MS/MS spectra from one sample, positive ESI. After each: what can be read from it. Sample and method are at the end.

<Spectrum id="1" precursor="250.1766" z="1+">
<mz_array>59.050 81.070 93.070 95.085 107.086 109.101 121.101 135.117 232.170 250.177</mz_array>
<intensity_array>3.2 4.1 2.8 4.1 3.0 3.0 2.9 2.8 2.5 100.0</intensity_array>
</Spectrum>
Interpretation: Tentatively 13-aminotridec-8-enoic acid, NCCCCC=CCCCCCCC(=O)O or a related isomer (C13H25NO2, [M+Na]+). Likely class: Fatty Acyls. Another ion of the same compound would help confirm this. Estimated probability 0.58. Retention time: 247 s.
Peaks: 250.177 C13H25NNaO2+ precursor; 135.117 C10H15+; 109.101 C8H13+; 107.086 C8H11+; 95.085 C7H11+; 93.070 C7H9+; 81.070 C6H9+; 59.050 C3H7O+

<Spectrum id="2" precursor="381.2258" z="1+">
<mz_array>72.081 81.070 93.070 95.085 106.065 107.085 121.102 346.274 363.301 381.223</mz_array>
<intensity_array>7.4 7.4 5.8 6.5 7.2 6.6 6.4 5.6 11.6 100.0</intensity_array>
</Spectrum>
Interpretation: Low-mass fragments fit 107.085 C8H11+, 106.065 C7H8N+, 95.085 C7H11+, 93.070 C7H9+, 81.070 C6H9+, 72.081 C4H10N+. Formula: undetermined. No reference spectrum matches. Retention time: 227 s.

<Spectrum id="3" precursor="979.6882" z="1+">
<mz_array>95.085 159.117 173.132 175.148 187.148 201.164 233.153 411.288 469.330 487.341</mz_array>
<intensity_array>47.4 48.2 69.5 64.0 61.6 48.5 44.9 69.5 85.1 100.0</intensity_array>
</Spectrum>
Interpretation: Low-mass fragments fit 173.132 C13H17+, 159.117 C12H15+, 95.085 C7H11+. Formula: undetermined. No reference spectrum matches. Retention time: 259 s.

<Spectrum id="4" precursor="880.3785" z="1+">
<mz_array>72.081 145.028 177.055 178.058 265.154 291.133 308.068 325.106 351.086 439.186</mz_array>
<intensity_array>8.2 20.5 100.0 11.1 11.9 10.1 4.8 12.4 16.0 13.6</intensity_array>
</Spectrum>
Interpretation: Tentative composition C48H55N4O12+. What was isolated is the M+1 isotope of that ion. Estimated probability 0.71. Retention time: 230 s.

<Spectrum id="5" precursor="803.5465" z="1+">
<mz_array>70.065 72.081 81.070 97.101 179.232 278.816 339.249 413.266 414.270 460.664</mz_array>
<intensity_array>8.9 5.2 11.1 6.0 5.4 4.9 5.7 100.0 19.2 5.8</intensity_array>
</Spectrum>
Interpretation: Tentative composition C48H76NaO8+. A better scan would help confirm this. Estimated probability 0.85. Retention time: 268 s.
Peaks: 339.249 C18H36NaO4+; 97.101 C7H13+; 81.070 C6H9+

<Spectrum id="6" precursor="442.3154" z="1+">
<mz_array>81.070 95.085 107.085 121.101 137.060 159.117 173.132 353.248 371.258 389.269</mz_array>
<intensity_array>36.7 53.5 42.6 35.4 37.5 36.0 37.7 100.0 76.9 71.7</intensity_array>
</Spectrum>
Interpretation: Tentative composition C24H44NO6+. Likely class: Steroids and steroid derivatives. Estimated probability 0.67. Retention time: 222 s.
Ranked candidates for C24H40O6 [M+NH4]+: CC(CCC(=O)O)C1CCC2C3C(O)CC4CC(O)CCC4(CO)C3CC(O)C12C 15%; CC(CCC(=O)O)C1CCC2C3C(O)CC4CCCC(O)(O)C4(C)C3CC(O)C12C 11%; CC(CCC(=O)O)C1CCC2C3C(O)CC4(O)CC(O)CCC4(C)C3CC(O)C12C 5%; not listed 69%
Peaks: 389.269 C24H37O4+; 371.258 C24H35O3+; 353.248 C24H33O2+; 173.132 C13H17+; 159.117 C12H15+; 137.060 C8H9O2+; 107.085 C8H11+; 95.085 C7H11+; 81.070 C6H9+

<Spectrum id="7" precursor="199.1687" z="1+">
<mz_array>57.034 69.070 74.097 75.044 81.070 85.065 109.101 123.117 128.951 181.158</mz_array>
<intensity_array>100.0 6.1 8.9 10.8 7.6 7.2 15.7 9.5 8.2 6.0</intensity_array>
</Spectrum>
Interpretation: C12H23O2+; most likely C12H22O2 as [M+H]+. No structure assigned. Estimated probability 0.81. Retention time: 263 s.
Peaks: 181.158 C12H21O+; 123.117 C9H15+; 109.101 C8H13+; 85.065 C5H9O+; 81.070 C6H9+; 75.044 C3H7O2+; 69.070 C5H9+; 57.034 C3H5O+

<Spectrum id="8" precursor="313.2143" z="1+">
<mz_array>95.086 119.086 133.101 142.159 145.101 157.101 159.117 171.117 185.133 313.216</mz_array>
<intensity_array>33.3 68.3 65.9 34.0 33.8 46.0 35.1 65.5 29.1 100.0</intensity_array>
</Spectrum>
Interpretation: Tentative composition C21H29O2+. Estimated probability 0.81. Retention time: 235 s.
Peaks: 313.216 C21H29O2+ precursor; 185.133 C14H17+; 171.117 C13H15+; 159.117 C12H15+; 157.101 C12H13+; 145.101 C11H13+; 119.086 C9H11+; 95.086 C7H11+

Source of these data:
Organism or sample type: Mus musculus
Mass spectrometer: Q Exactive
Study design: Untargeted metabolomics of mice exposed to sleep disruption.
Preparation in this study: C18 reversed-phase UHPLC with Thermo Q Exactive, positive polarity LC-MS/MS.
Strain: C57BL/6N
Method: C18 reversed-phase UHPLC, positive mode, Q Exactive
Treatment: sleep disruption (group not specified)
Project: ONR MouseStudy
